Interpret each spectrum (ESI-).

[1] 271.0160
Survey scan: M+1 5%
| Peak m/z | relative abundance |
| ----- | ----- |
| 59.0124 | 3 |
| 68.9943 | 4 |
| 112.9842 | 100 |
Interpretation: Reads as inorganic or metal-containing ion. (p = 0.80). Retention 2088 s. Energy setting: 21.5.

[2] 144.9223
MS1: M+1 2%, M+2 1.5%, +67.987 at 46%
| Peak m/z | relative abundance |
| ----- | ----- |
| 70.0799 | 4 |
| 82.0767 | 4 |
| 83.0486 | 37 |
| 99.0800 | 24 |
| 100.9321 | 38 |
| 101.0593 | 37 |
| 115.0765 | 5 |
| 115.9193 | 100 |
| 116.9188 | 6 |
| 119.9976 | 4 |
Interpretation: Reads as inorganic or metal-containing ion. (p = 0.80). Retention 2080 s. Energy setting: 21.5.

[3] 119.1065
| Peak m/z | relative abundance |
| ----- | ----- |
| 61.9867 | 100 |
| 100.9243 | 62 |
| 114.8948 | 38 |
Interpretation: Reads as inorganic or metal-containing ion. A better scan would help confirm this. (p = 0.78) The spectrum may be mixed. Retention 2084 s. Energy setting: 21.5.

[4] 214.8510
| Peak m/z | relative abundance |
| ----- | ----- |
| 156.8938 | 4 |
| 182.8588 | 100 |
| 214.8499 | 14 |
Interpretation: Reads as inorganic or metal-containing ion. A better scan would help confirm this. (p = 0.78) The spectrum may be mixed. Retention 2087 s. Energy setting: 21.5.

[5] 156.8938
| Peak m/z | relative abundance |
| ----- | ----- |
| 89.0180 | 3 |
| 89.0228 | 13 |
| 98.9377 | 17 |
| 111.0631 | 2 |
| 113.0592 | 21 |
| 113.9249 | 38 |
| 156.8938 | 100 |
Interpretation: Reads as inorganic or metal-containing ion. (p = 0.80) The spectrum may be mixed. Retention 2077 s. Energy setting: 21.5.

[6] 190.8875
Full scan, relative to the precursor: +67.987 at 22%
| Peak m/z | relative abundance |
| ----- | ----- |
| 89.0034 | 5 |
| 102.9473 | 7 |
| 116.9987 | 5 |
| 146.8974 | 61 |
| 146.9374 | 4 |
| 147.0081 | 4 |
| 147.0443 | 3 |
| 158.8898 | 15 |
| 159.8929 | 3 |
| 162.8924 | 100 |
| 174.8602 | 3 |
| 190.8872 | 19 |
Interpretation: Reads as inorganic or metal-containing ion. (p = 0.80). Retention 2079 s. Energy setting: 21.5.

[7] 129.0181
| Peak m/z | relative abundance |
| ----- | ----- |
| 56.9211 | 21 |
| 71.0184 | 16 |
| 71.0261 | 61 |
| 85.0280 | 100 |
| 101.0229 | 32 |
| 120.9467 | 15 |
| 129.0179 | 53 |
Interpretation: Reads as inorganic or metal-containing ion. A better scan would help confirm this. (p = 0.78) The spectrum may be mixed. Retention 2085 s. Energy setting: 21.5.

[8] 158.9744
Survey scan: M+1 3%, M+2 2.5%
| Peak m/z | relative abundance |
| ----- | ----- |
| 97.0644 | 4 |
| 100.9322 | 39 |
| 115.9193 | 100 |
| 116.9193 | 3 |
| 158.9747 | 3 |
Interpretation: Reads as inorganic or metal-containing ion. (p = 0.80). Retention 2076 s. Energy setting: 21.5.

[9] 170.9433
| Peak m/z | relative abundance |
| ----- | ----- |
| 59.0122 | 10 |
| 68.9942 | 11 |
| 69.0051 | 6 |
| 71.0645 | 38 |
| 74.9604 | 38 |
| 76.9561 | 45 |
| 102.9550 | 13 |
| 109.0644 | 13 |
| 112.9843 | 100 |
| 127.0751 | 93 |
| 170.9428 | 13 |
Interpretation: Reads as inorganic or metal-containing ion. (p = 0.80) The spectrum may be mixed. Retention 2086 s. Energy setting: 21.5.

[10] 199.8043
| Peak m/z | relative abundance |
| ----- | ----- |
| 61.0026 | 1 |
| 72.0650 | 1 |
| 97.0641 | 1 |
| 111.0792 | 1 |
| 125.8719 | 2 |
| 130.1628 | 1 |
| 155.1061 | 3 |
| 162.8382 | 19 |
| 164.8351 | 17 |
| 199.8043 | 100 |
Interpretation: Reads as inorganic or metal-containing ion. (p = 0.80). Retention 2079 s. Energy setting: 21.5.

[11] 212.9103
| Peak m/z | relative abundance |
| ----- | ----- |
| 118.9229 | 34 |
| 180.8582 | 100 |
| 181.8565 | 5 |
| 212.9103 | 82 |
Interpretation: Reads as inorganic or metal-containing ion. (p = 0.80) The spectrum may be mixed. Retention 2075 s. Energy setting: 21.5.

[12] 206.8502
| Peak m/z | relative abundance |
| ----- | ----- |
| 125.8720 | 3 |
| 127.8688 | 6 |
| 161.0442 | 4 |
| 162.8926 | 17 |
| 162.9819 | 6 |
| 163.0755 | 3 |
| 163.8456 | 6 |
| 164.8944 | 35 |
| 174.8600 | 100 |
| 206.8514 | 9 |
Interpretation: Reads as inorganic or metal-containing ion. (p = 0.80) The spectrum may be mixed. Retention 2087 s. Energy setting: 21.5.

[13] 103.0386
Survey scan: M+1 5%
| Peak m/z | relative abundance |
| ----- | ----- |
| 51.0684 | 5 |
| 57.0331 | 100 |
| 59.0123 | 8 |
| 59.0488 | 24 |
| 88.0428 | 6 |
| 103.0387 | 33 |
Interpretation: Precursor loses CO2 to 59.0488, CH2O2 to 57.0331. No formula scored well. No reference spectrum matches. Retention 2087 s. Energy setting: 21.5.

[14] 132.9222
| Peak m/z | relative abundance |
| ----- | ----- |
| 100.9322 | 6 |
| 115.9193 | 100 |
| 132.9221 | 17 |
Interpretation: Reads as inorganic or metal-containing ion. A better scan would help confirm this. (p = 0.76). Retention 2086 s. Energy setting: 21.5.

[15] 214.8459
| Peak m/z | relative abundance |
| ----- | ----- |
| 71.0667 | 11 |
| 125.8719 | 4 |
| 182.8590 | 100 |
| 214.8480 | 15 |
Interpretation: Reads as inorganic or metal-containing ion. A better scan would help confirm this. (p = 0.78) The spectrum may be mixed. Retention 2089 s. Energy setting: 21.5.

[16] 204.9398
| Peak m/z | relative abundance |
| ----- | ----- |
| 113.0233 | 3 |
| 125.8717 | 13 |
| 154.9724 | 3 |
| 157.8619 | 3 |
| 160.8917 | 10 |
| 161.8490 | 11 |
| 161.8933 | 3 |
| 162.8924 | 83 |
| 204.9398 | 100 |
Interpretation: Reads as inorganic or metal-containing ion. (p = 0.80). Retention 2083 s. Energy setting: 21.5.

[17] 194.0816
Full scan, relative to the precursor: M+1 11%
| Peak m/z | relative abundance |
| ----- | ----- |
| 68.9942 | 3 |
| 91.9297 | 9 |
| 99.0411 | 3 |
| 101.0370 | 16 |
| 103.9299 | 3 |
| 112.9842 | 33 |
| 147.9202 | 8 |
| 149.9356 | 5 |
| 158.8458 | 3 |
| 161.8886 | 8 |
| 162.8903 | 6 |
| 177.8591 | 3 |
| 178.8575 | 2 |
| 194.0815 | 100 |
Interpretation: Reads as inorganic or metal-containing ion. A better scan would help confirm this. (p = 0.78). Retention 2077 s. Energy setting: 21.5.

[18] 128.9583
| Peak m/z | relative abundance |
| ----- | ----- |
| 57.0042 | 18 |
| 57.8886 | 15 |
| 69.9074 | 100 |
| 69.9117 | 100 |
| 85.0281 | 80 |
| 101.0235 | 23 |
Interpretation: Reads as inorganic or metal-containing ion. A better scan would help confirm this. (p = 0.78) The spectrum may be mixed. Retention 2078 s. Energy setting: 21.5.

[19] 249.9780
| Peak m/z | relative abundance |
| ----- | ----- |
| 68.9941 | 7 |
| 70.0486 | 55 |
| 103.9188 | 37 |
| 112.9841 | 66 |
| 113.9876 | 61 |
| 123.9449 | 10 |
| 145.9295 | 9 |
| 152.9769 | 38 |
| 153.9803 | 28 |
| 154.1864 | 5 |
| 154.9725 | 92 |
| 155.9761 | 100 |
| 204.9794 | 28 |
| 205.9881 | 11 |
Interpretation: Reads as inorganic or metal-containing ion. (p = 0.80) The spectrum may be mixed. Retention 2074 s. Energy setting: 21.5.

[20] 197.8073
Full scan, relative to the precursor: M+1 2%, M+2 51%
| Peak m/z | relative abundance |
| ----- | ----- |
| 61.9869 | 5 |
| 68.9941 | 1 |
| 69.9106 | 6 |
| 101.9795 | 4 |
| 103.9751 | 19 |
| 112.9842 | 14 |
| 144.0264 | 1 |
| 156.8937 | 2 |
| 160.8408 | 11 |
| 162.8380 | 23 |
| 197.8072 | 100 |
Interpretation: Reads as inorganic or metal-containing ion. (p = 0.80). Retention 2088 s. Energy setting: 21.5.

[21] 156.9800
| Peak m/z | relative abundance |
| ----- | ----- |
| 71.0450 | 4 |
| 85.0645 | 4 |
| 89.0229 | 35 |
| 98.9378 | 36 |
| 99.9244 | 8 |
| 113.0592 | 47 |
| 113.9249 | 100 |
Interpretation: Reads as inorganic or metal-containing ion. (p = 0.80) The spectrum may be mixed. Retention 2086 s. Energy setting: 21.5.

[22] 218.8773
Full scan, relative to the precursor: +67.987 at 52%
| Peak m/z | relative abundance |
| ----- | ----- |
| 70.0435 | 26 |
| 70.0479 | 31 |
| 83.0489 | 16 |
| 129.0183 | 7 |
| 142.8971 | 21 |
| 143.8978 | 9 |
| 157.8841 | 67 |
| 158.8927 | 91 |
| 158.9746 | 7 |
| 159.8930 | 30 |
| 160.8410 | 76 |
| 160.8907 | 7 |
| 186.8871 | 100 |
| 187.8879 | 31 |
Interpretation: Reads as inorganic or metal-containing ion. (p = 0.80). Retention 2084 s. Energy setting: 21.5.

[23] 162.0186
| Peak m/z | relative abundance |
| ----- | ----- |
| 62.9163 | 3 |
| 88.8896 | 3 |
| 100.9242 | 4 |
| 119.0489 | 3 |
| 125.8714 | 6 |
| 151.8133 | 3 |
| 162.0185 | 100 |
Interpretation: Reads as inorganic or metal-containing ion. A better scan would help confirm this. (p = 0.78) The spectrum may be mixed. Retention 2076 s. Energy setting: 21.5.

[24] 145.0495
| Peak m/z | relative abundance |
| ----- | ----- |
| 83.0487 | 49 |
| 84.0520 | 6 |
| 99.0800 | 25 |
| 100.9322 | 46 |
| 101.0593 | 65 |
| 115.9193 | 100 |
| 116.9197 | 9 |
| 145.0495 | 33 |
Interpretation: Reads as inorganic or metal-containing ion. A better scan would help confirm this. (p = 0.78) The spectrum may be mixed. Retention 2075 s. Energy setting: 21.5.

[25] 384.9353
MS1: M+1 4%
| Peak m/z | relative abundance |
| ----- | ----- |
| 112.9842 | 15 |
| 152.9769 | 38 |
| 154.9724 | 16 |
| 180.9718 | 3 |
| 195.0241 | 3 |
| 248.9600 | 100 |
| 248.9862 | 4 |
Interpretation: Reads as inorganic or metal-containing ion. (p = 0.80). Retention 2075 s. Energy setting: 21.5.

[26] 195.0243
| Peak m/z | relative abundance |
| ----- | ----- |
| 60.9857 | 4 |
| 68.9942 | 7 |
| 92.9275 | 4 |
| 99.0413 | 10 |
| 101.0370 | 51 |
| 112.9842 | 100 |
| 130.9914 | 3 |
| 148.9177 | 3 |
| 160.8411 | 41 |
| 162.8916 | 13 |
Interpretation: Reads as inorganic or metal-containing ion. (p = 0.80) The spectrum may be mixed. Retention 2083 s. Energy setting: 21.5.

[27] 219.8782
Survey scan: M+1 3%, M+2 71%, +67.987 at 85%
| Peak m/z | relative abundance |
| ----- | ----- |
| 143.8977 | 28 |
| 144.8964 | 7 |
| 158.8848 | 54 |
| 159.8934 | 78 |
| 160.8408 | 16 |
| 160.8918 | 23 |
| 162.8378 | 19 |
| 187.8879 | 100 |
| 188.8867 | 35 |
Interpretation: Reads as inorganic or metal-containing ion. (p = 0.80). Retention 2077 s. Energy setting: 21.5.

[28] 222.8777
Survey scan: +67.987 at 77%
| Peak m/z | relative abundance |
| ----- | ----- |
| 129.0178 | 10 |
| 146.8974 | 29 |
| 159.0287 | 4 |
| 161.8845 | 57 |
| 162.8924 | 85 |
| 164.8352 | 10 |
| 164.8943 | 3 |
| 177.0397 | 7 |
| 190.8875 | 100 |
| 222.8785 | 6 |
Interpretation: Reads as inorganic or metal-containing ion. (p = 0.80). Retention 2080 s. Energy setting: 21.5.

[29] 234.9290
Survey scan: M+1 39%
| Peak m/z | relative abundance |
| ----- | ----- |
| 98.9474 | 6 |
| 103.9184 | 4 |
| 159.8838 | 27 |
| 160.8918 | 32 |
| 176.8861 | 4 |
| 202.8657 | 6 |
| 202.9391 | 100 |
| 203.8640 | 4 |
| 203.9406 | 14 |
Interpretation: Reads as inorganic or metal-containing ion. (p = 0.80). Retention 2080 s. Energy setting: 21.5.

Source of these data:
Organism: Solanum lycopersicum
Mass spectrometer: Thermo Q Exactive Plus Orbitrap
Run details: material: roots; treatment: control (no waterlogging); strain: Moneymaker; extract: isopropanol/chloroform/methanol lipid extraction; method: C30 reversed phase, negative mode; chromatography: Reversed phase; Thermo Accucore C30 (150 x 2.1mm,2.6um)
Title: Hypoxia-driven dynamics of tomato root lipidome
